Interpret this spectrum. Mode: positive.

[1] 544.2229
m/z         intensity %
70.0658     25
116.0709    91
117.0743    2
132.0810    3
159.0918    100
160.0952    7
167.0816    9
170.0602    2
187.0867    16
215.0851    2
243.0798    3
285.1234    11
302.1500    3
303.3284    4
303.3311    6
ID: C26H34N5O6S+; most likely C26H33N5O6S as [M+H]+. No structure assigned. (p = 0.84). tR 15.4 min.
Peak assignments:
- 187.0867 C11H11N2O+
- 167.0816 C8H11N2O2+
- 159.0918 C10H11N2+
- 116.0709 C5H10NO2+
- 70.0658 C4H8N+
Structure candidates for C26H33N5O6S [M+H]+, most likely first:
- CSCCC(NC(=O)C1CCC(=O)N1)C(=O)NC(Cc1c[nH]c2ccccc12)C(=O)N1CCCC1C(=O)O (in silico): 11%
- other: 89%

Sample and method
Source: Vipera
Acquired on: Q Exactive HF
Preparation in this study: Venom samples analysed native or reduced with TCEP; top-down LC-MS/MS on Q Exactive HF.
Treatment: native (not reduced)
Material: venom
Study: Top-down venomics of 12 turkish viper species
